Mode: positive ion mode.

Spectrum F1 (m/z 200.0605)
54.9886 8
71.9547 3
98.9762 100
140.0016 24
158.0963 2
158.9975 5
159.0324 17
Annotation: Probably not a sample metabolite as such: calcium adduct ion, CaC7H14NO3+. (p = 0.58). Eluted at 175 s.

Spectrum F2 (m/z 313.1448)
65.0390 2
91.0544 79 C7H7+
102.1318 3
149.0235 100 C8H5O3+ (C11H16O lost)
205.0864 30 C12H13O3+ (C7H8O lost)
239.0692 5 C15H11O3+ (C4H10O lost)
313.1445 39 C19H21O4+ (precursor)
Annotation: [M+H]+ of C19H20O4; probably Benzyl butyl phthalate, CCCCOC(=O)c1ccccc1C(=O)OCc1ccccc1 or a near isomer. Class: Benzene and substituted derivatives. (p = 0.81). Eluted at 175 s.
Chance of each structure for C19H20O4 [M+H]+: Benzyl butyl phthalate, CCCCOC(=O)c1ccccc1C(=O)OCc1ccccc1 0.45 | other 0.55

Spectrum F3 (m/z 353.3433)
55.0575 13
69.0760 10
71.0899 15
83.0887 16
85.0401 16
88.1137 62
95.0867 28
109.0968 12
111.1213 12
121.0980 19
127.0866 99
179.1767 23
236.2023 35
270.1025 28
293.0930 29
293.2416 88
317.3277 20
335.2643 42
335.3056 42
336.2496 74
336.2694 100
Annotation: Tentative composition C23H45O2+. A better scan would help confirm this. Eluted at 160 s.

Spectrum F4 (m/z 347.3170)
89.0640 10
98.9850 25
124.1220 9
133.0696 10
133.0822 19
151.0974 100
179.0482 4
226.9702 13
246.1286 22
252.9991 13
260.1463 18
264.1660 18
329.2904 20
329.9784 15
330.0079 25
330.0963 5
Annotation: The ion is C20H43O4+. A better scan would help confirm this. Eluted at 160 s.

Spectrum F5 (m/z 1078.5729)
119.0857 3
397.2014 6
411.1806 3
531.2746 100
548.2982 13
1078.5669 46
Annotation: Tentative composition C66H80NO12+. Another ion of the same compound would help confirm this. Much of the strong signal is not assigned to this ion. Eluted at 156 s.

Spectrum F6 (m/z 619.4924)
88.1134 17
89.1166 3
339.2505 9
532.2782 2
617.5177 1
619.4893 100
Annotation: Tentative composition C36H68NaO6+. A better scan would help confirm this. Eluted at 166 s.

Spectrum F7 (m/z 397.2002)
83.0500 2 C5H7O+
88.1130 4
91.0552 2 C7H7+
105.0722 1
107.0828 1
111.0406 1
111.0451 1
113.0564 2
119.0854 51 C9H11+
129.0529 1
133.0635 11
133.1015 4 C10H13+
135.0823 5
157.0981 2
199.1181 2
263.1258 22
274.9478 1
277.0041 1
281.2402 2
296.1892 5
337.2767 2
397.2013 100 C24H29O5+ (precursor)
Annotation: The ion is C24H29O5+. A better scan would help confirm this. (p = 0.94). Eluted at 165 s.
Chance of each structure for C24H30O6 [M+H-H2O]+: Dimethyldibenzylidene sorbitol, Cc1ccc(C2OC3COC(c4ccc(C)c(C)c4)OC3C(C(O)CO)O2)cc1C 0.17 | Cc1ccc(C)c(C2OC3COC(c4cc(C)ccc4C)OC3C(C(O)CO)O2)c1 0.06 | other 0.77

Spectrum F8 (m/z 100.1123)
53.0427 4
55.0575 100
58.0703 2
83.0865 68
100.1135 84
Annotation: The ion is C6H14N+. Eluted at 175 s.

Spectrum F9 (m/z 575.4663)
119.0865 1
155.1055 1
171.1055 1
265.2147 1
277.2162 1
279.2328 3 C18H31O2+
291.2330 2 C19H31O2+
305.2494 2 C20H33O2+
319.2627 1
387.3622 1
389.3437 6 C26H45O2+ (C10H18O3 lost)
403.3593 13 C27H47O2+ (C9H16O3 lost)
417.3750 1
425.3466 2
443.3559 2
447.3509 1
461.3634 8 C29H49O4+ (C7H14O lost)
475.3793 6 C30H51O4+ (C6H12O lost)
515.3431 3
521.4373 4 C36H57O2+ (3 H2O lost)
531.2753 2
539.4464 7 C36H59O3+ (2 H2O lost)
543.4047 4
557.4588 46 C36H61O4+ (H2O lost)
575.4669 100 C36H63O5+ (precursor)
Annotation: Tentative composition C36H63O5+. A better scan would help confirm this. (p = 0.76). Eluted at 157 s.

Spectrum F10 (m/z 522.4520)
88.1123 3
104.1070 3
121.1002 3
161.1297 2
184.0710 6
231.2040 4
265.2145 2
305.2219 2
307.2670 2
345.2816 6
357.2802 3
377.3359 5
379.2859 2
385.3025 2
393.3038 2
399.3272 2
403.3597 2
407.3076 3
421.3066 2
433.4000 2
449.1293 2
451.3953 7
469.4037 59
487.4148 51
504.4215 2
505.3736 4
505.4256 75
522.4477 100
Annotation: Mass differences fit NH3 to 505.4256, H2O + NH3 to 487.4148. Tentative formulas, best first: C32H60NO4+, score 0.91. The first would be C32H56O4 as [M+NH4]+. Assuming C32H60NO4+: assigned ions: 505.4256 C32H57O4+, 487.4148 C32H55O3+, 469.4037 C32H53O2+, 451.3953 C32H51O+. Eluted at 173 s.

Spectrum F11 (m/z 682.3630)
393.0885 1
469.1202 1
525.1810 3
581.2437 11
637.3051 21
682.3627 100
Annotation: Mass differences fit C2H7N to 637.3051. Tentative formulas, best first: C31H56NO15+, score 0.39. Eluted at 155 s.

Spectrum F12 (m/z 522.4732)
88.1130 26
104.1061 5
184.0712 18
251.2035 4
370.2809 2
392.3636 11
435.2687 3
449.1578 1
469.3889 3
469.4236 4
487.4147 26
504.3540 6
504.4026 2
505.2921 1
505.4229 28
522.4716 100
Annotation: Low-mass fragments fit 104.1061 C5H14NO+, 88.1130 C5H14N+. Eluted at 154 s.

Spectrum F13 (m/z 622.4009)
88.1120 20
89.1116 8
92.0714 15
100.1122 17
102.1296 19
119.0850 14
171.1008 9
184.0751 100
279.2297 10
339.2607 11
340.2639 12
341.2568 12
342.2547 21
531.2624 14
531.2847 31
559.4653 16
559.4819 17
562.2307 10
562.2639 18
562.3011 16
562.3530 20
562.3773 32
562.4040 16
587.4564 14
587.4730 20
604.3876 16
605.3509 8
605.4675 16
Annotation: Mass differences fit C2H4O2 to 562.3773. Low-mass fragments fit 119.0850 C9H11+, 100.1122 C6H14N+, 92.0714 C3H10NO2+, 88.1120 C5H14N+. Eluted at 174 s.

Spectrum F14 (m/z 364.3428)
89.0610 23
133.0862 8
151.0961 100 C6H15O4+
347.3149 41 C20H43O4+ (NH3 lost)
364.3416 42 C20H46NO4+ (precursor)
Annotation: [M+NH4]+ of C20H42O4; probably 2-[2-(2-tetradecoxyethoxy)ethoxy]ethanol, CCCCCCCCCCCCCCOCCOCCOCCO or a near isomer. Class: Organooxygen compounds. (p = 0.72). Eluted at 160 s.
Chance of each structure for C20H42O4 [M+NH4]+: 2-[2-(2-tetradecoxyethoxy)ethoxy]ethanol, CCCCCCCCCCCCCCOCCOCCOCCO 0.72 | other 0.28

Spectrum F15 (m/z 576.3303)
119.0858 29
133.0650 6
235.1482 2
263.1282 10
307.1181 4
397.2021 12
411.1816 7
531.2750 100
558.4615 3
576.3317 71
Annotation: Mass differences fit C2H7N to 531.2750. Low-mass fragments fit 119.0858 C9H11+. Tentative formulas, best first: C35H46NO6+, score 0.10. Eluted at 158 s.

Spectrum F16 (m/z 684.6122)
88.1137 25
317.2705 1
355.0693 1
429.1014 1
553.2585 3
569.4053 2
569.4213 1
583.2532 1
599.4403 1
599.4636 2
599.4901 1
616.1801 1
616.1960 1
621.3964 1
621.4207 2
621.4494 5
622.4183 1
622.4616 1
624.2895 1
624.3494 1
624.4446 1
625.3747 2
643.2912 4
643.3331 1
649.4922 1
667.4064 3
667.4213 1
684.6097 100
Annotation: Tentative composition C41H82NO6+. Eluted at 169 s.

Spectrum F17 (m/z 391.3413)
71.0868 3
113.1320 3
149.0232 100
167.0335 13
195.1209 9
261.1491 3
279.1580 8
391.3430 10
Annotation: The ion is C22H47O5+. A better scan would help confirm this. Eluted at 154 s.

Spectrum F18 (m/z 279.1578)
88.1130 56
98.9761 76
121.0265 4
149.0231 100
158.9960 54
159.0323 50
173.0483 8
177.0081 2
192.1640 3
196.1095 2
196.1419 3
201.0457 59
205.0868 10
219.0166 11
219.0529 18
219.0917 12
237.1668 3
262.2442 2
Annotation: Probably not a sample metabolite as such: calcium adduct ion, CaC10H27N2O4+. (p = 0.73). Eluted at 172 s.

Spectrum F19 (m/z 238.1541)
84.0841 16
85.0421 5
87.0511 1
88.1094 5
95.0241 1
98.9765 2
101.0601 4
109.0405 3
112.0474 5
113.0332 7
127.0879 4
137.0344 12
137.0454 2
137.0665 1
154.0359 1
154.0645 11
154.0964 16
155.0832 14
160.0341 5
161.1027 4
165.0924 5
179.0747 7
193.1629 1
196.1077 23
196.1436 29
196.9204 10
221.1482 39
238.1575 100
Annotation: Mass differences fit C2H2O to 196.1436, C3H6 to 196.1077. Low-mass fragments fit 101.0601 C5H9O2+. Eluted at 159 s.

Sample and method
Source: Homo sapiens
Study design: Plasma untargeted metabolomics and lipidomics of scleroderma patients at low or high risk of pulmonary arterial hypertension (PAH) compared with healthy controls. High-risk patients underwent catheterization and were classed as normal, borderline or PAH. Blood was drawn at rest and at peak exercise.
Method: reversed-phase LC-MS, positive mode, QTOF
Material: plasma
Treatment: peak exercise
Clinical group: healthy control
Dataset: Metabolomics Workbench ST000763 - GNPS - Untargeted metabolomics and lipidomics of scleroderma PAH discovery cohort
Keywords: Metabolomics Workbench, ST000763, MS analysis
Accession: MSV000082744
